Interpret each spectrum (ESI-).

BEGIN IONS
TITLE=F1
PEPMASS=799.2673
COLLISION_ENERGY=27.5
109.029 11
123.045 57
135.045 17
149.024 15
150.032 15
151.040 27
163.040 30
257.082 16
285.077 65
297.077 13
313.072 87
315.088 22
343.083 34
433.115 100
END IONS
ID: Tentative composition C36H47O20-.

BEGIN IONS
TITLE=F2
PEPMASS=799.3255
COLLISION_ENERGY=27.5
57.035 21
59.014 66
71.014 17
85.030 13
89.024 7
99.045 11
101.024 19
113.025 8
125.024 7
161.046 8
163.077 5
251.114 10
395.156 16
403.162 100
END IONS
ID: Low-mass fragments fit 101.024 C4H5O3-, 85.030 C4H5O2-, 71.014 C3H3O2-, 59.014 C2H3O2-, 57.035 C3H5O-. No formula scored well. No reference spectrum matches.

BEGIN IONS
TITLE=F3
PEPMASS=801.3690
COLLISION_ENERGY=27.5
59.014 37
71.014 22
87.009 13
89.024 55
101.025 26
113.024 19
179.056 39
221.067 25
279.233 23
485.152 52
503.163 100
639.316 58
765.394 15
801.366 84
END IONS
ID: Precursor loses C6H10O5 to 639.316. Low-mass fragments fit 113.024 C5H5O3-, 101.025 C4H5O3-, 89.024 C3H5O3-, 71.014 C3H3O2-, 59.014 C2H3O2-. No formula scored well. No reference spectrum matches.

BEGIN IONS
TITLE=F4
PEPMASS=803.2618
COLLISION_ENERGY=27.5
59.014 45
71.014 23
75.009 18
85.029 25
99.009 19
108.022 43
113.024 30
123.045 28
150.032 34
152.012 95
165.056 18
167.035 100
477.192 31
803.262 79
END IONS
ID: Tentative composition C35H47O21-.

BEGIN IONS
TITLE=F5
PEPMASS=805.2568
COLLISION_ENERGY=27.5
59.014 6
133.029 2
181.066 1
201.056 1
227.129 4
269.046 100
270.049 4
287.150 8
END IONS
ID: Tentative composition C38H45O19-.

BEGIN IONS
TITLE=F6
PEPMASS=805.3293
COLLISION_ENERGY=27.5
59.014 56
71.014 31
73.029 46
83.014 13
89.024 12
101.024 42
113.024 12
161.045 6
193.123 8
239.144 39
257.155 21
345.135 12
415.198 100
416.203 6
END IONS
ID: Low-mass fragments fit 101.024 C4H5O3-, 83.014 C4H3O2-, 73.029 C3H5O2-, 71.014 C3H3O2-, 59.014 C2H3O2-. No formula scored well. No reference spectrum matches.

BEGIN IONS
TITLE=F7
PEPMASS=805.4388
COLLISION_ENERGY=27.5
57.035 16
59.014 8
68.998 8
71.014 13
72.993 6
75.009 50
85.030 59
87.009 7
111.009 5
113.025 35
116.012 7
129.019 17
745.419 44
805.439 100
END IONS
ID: Precursor loses C2H4O2 to 745.419. Tentative composition C43H65O14-.

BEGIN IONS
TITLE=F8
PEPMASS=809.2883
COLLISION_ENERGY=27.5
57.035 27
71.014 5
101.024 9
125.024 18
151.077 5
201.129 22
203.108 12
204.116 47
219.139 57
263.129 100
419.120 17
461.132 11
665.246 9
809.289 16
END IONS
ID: Low-mass fragments fit 151.077 C9H11O2-, 125.024 C6H5O3-, 101.024 C4H5O3-, 71.014 C3H3O2-, 57.035 C3H5O-. No formula scored well. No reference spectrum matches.

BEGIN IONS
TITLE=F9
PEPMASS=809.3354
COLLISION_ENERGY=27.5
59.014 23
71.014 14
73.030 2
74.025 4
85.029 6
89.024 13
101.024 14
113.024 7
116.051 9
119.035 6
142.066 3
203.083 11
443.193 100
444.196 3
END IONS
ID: Low-mass fragments fit 116.051 C8H6N-, 101.024 C4H5O3-, 89.024 C3H5O3-, 71.014 C3H3O2-, 59.014 C2H3O2-. No formula scored well. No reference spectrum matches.

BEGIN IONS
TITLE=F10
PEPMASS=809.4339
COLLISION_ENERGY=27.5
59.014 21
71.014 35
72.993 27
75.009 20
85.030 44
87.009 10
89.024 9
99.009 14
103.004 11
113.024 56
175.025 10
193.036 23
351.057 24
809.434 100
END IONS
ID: Tentatively CC1(C)CCC2(C(=O)O)CCC3(C)C(=CCC4C5(C)CCC(OC6OC(CO)C(O)C(O)C6OC6OC(C(=O)OO)C(O)C(O)C6O)C(C)(C)C5CCC43C)C2C1 or a related isomer (C42H66O15, [M-H]-). Class: Prenol lipids.

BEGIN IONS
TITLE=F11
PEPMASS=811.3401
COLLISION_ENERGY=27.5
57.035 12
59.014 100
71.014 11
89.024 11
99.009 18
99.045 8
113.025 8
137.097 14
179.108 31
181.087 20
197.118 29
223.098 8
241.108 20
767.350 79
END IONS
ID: Precursor loses CO2 to 767.350. Tentative composition C39H55O18-.

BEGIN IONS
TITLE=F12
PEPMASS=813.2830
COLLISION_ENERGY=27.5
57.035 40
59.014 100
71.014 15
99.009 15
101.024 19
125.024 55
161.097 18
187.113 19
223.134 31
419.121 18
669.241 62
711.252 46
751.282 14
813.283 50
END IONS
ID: Tentative composition C37H49O20-.

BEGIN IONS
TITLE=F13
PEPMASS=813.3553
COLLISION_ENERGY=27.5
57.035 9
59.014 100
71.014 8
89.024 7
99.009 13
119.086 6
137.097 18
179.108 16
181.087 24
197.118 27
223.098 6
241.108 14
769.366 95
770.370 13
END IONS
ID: Precursor loses CO2 to 769.366. Tentative composition C39H57O18-.

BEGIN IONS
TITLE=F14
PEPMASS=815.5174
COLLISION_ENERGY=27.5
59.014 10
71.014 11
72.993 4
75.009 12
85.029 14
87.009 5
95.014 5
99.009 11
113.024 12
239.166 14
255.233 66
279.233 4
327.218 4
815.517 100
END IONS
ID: Low-mass fragments fit 113.024 C5H5O3-, 99.009 C4H3O3-, 85.029 C4H5O2-, 75.009 C2H3O3-, 71.014 C3H3O2-. No formula scored well. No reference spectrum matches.

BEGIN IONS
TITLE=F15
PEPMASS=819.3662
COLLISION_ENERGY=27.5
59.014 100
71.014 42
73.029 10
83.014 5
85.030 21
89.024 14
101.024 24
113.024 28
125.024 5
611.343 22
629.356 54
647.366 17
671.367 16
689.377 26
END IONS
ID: Tentative composition C38H59O19-.

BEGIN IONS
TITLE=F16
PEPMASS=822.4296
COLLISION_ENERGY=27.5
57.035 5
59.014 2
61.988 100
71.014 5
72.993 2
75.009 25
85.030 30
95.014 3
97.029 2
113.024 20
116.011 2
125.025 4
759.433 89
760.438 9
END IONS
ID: Low-mass fragments fit 113.024 C5H5O3-, 85.030 C4H5O2-, 75.009 C2H3O3-, 57.035 C3H5O-. No formula scored well. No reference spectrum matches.

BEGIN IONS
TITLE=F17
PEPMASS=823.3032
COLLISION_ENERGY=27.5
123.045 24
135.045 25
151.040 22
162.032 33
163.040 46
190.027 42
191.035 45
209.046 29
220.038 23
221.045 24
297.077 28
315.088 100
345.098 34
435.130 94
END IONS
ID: Low-mass fragments fit 123.045 C7H7O2-. No formula scored well. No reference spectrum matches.

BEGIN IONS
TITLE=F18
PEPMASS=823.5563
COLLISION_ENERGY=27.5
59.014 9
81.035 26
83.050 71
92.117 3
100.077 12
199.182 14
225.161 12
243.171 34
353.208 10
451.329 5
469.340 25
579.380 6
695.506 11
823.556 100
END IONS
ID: Low-mass fragments fit 100.077 C5H10NO-, 83.050 C5H7O-, 81.035 C5H5O-, 59.014 C2H3O2-. No formula scored well. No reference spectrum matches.

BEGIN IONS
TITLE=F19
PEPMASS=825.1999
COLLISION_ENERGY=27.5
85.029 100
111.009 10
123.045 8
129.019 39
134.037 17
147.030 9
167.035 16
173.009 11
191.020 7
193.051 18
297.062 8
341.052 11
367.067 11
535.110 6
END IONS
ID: Low-mass fragments fit 173.009 C6H5O6-, 129.019 C5H5O4-, 123.045 C7H7O2-, 111.009 C5H3O3-, 85.029 C4H5O2-. No formula scored well. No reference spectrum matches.

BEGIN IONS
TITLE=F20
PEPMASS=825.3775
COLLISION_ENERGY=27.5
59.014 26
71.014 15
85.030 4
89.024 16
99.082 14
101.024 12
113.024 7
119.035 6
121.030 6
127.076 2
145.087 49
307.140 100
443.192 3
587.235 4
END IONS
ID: Low-mass fragments fit 145.087 C7H13O3-, 99.082 C6H11O-, 89.024 C3H5O3-, 71.014 C3H3O2-, 59.014 C2H3O2-. No formula scored well. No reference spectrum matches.

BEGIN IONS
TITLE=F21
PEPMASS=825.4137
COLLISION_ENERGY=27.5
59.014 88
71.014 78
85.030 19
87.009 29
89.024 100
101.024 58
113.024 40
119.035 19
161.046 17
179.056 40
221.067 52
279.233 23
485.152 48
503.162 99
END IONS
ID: Low-mass fragments fit 113.024 C5H5O3-, 101.024 C4H5O3-, 89.024 C3H5O3-, 71.014 C3H3O2-, 59.014 C2H3O2-. No formula scored well. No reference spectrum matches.

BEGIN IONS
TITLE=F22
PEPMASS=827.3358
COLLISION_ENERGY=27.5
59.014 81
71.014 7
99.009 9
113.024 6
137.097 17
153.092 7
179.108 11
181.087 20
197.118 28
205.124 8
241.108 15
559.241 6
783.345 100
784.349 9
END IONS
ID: Precursor loses CO2 to 783.345. Low-mass fragments fit 153.092 C9H13O2-, 137.097 C9H13O-, 99.009 C4H3O3-, 71.014 C3H3O2-, 59.014 C2H3O2-. No formula scored well. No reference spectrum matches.

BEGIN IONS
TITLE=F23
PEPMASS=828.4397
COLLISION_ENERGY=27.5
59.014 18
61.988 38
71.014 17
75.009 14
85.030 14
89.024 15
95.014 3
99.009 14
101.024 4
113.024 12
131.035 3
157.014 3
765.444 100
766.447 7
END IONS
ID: Tentative composition C41H66NO16-.

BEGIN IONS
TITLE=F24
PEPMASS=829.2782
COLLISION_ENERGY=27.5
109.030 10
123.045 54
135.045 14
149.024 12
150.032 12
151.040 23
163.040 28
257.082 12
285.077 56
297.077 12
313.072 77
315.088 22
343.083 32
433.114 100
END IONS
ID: Tentative composition C37H49O21-.

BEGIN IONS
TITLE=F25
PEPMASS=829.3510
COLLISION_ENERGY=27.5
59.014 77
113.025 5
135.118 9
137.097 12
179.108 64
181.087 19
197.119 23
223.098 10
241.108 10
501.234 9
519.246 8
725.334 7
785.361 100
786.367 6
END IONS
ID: Precursor loses CO2 to 785.361. Likely formula C39H58O19 ([M-H]-, ion C39H57O19-).

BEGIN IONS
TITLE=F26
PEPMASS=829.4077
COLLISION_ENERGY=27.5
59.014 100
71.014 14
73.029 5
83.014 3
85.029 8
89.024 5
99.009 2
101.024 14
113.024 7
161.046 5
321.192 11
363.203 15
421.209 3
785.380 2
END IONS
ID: Low-mass fragments fit 113.024 C5H5O3-, 101.024 C4H5O3-, 85.029 C4H5O2-, 71.014 C3H3O2-, 59.014 C2H3O2-. No formula scored well. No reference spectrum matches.

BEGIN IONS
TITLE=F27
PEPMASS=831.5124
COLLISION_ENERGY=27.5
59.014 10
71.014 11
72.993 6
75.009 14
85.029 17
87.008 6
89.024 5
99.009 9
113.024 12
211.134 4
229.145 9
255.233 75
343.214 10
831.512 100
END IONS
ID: Low-mass fragments fit 113.024 C5H5O3-, 85.029 C4H5O2-, 75.009 C2H3O3-, 71.014 C3H3O2-, 59.014 C2H3O2-. No formula scored well. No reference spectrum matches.

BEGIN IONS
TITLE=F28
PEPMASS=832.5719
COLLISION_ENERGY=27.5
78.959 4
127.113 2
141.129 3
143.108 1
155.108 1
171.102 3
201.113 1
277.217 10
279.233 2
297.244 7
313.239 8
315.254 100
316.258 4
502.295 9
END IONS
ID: Tentative composition C44H83NO11P-.

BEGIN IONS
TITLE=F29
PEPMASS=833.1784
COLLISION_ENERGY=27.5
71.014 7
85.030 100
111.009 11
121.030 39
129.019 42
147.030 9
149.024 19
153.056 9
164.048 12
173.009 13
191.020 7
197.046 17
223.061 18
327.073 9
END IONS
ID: Tentative composition C37H37O22-.

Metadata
Source given for the study: Glycine max
MS platform: Q Exactive
Project: Reference metabolome of Glycine max, several tissues, redundant spectra removed
